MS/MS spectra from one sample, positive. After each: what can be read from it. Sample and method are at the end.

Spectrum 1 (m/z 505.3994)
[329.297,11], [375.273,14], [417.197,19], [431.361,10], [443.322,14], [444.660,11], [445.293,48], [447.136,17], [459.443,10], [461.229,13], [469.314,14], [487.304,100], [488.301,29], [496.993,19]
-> Best ion formula, uncertain: C30H53N2O4+. This scan alone may not settle the call. Much of the strong signal is not assigned to this ion. RT 31.9 min.

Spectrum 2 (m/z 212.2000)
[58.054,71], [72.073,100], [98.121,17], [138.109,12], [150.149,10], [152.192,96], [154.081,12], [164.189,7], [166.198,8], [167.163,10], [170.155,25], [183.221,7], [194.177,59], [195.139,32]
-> Best ion formula, uncertain: C13H26NO+. This scan alone may not settle the call. Much of the strong signal is not assigned to this ion. RT 32.3 min.

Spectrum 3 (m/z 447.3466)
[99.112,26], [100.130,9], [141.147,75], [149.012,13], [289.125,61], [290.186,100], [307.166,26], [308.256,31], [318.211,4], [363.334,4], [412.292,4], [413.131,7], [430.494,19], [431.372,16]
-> Best ion formula, uncertain: C28H47O4+. This scan alone may not settle the call. Much of the strong signal is not assigned to this ion. RT 32.6 min.

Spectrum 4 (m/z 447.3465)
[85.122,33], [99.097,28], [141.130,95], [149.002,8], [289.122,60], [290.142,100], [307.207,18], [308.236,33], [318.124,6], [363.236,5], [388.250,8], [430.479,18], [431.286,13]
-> Best ion formula, uncertain: C28H47O4+. Much of the strong signal is not assigned to this ion. RT 33.2 min.

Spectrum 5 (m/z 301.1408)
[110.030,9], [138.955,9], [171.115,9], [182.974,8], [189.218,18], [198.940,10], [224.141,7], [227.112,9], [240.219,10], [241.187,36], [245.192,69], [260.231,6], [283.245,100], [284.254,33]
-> Composition C16H22NaO4+; not identified further. Another ion of the same compound would help confirm this. Much of the strong signal is not assigned to this ion. RT 33.4 min.

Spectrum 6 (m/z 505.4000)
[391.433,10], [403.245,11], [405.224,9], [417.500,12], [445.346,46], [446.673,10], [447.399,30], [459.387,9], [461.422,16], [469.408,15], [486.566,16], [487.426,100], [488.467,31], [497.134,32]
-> Best ion formula, uncertain: C30H53N2O4+. This scan alone may not settle the call. Much of the strong signal is not assigned to this ion. RT 33.5 min.

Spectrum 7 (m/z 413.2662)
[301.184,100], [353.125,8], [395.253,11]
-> Composition C24H38NaO4+; not identified further. Another ion of the same compound would help confirm this. RT 33.6 min.

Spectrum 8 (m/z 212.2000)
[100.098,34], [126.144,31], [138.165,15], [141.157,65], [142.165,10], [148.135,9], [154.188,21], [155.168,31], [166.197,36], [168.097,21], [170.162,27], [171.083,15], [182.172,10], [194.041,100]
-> Best ion formula, uncertain: C13H26NO+. This scan alone may not settle the call. Much of the strong signal is not assigned to this ion. RT 33.7 min.

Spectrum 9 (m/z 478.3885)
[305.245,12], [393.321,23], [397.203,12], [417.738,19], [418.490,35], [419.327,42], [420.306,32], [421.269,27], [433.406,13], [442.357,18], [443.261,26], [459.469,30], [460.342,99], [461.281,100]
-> Best ion formula, uncertain: C29H52NO4+. This scan alone may not settle the call. Much of the strong signal is not assigned to this ion. RT 33.9 min.

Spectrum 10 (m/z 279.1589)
[149.024,100] <C8H5O3+>, [279.155,14]
-> Ion C16H23O4+, likely [M+H]+ of C16H22O4; structure open. (p = 0.77). RT 33.9 min.
Structure candidates for C16H22O4 [M+H]+, most likely first: Dibutyl phthalate, CCCCOC(=O)c1ccccc1C(=O)OCCCC (0.27) | Diisobutyl phthalate, CC(C)COC(=O)c1ccccc1C(=O)OCC(C)C (0.07) | Octyl hydrogen phthalate, CCCCCCCCOC(=O)c1ccccc1C(=O)O (0.07) | other (0.59)

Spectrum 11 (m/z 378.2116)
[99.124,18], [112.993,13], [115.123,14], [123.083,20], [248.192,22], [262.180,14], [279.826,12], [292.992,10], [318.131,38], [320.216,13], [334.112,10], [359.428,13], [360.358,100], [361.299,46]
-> Low-mass fragments fit 115.123 C6H15N2+. No formula scored well. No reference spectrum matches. RT 34.0 min.

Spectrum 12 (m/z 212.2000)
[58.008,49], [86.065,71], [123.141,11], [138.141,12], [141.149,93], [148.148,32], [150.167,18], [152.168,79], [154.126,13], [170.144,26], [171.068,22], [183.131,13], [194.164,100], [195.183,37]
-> Best ion formula, uncertain: C13H26NO+. This scan alone may not settle the call. Much of the strong signal is not assigned to this ion. RT 34.1 min.

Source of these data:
Sample origin: Homo sapiens
Mass spectrometer: LTQ Orbitrap Velos
Preparation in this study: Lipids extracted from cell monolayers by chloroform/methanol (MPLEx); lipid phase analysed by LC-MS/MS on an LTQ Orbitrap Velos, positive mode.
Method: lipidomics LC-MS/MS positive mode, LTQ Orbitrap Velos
Material: hepatocarcinoma cell line cells
Extract: chloroform/methanol lipid phase (MPLEx)
Time: 0 h
Treatment: mock infection (no virus)
Study: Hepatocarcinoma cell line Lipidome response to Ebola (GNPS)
